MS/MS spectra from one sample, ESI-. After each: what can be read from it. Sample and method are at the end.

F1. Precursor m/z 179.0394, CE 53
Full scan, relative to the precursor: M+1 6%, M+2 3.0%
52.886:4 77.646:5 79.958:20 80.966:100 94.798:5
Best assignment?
Likely inorganic or metal-containing ion. Confidence 0.80. It comes off at 134 s.

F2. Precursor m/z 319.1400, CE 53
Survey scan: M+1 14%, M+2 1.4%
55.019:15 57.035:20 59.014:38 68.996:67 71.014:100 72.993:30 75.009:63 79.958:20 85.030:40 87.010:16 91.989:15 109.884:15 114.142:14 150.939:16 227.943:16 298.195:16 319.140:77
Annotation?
Fragments with one fitting formula: 75.009 C2H3O3-, 72.993 C2HO3-, 71.014 C3H3O2-, 59.014 C2H3O2-, 57.035 C3H5O-, 55.019 C3H3O-. It comes off at 137 s.

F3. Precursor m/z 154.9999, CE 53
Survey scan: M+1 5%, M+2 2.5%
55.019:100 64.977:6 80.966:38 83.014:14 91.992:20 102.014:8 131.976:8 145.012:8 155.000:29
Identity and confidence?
Fragments with one fitting formula: 83.014 C4H3O2-. It comes off at 157 s.

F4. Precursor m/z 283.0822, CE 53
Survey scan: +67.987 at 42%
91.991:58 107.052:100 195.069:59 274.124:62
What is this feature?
Composition C13H15O7-; not identified further. It comes off at 235 s.

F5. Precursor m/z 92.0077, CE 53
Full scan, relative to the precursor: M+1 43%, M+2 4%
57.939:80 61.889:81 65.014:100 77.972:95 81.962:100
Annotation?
Likely inorganic or metal-containing ion. Confidence 0.65. It comes off at 270 s.

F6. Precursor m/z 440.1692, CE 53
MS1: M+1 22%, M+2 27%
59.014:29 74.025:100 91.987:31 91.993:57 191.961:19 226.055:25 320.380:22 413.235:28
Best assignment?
Fragments with one fitting formula: 74.025 C2H4NO2-, 59.014 C2H3O2-. Possible markers: 74.025 (glycinate). It comes off at 297 s.

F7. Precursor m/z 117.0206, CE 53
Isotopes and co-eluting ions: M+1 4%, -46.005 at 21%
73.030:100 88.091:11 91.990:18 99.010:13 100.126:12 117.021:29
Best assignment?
Losses from the precursor: H2O to 99.010, CO2 to 73.030. Fragments with one fitting formula: 73.030 C3H5O2-. It comes off at 326 s.

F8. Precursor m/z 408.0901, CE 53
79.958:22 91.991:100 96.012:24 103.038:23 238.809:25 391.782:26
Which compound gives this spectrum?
Tentative formulas, best first: C22H18NO5S- (43% of fragment height). It comes off at 352 s.

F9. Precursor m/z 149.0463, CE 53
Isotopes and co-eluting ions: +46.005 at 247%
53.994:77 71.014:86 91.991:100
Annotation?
Best ion formula, uncertain: C6H13S2-. Much of the strong signal is not assigned to this ion. It comes off at 365 s.

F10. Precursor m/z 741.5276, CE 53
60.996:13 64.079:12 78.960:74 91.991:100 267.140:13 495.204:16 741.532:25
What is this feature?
Tentative formulas, best first: C38H78O11P- (67% of fragment height). It comes off at 405 s.

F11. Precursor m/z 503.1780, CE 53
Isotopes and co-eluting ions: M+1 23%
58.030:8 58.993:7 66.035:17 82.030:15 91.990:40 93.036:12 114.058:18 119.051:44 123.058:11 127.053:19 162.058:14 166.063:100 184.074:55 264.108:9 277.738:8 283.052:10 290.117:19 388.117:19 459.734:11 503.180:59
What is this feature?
Fragments with one fitting formula: 66.035 C4H4N-, 58.030 C2H4NO-. It comes off at 450 s.

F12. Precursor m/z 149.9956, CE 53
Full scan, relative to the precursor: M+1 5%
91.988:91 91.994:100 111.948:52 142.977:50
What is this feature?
Likely inorganic or metal-containing ion. Confidence 0.65. It comes off at 502 s.

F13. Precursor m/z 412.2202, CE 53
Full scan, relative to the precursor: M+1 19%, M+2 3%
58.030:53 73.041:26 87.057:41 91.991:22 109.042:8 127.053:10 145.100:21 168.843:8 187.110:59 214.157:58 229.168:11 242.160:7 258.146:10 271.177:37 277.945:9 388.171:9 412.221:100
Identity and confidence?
Fragments with one fitting formula: 73.041 C2H5N2O-, 58.030 C2H4NO-. It comes off at 513 s.

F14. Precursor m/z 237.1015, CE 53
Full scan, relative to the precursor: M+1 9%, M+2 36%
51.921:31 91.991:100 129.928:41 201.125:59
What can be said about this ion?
Likely Ala-Leu, CC(C)CC(NC(=O)C(C)N)C(=O)O or a close isomer (C9H18N2O3, [M+Cl]-). Another ion of the same compound would help confirm this. Confidence 0.71. It comes off at 523 s.
Peaks:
- 91.991 C2H3ClNO-
- 201.125 C9H17N2O3-

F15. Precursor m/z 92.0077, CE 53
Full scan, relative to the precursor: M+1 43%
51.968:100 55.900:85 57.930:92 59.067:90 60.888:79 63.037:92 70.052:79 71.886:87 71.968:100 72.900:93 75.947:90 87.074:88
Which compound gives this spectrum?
Likely inorganic or metal-containing ion. Confidence 0.65. It comes off at 561 s.

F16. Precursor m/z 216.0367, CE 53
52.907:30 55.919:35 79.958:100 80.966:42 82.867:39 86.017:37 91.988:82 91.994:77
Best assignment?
Likely inorganic or metal-containing ion. Confidence 0.65. It comes off at 594 s.

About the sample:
Species: Mus musculus
Mass spectrometer: Thermo Q Exactive Orbitrap
Sample: treatment: intracerebroventricular leptin; time: 4 h after injection; material: duodenum intestinal content; dose: 3 µg per mouse; treatment group: Leptin; sample source: Intestinal content
Data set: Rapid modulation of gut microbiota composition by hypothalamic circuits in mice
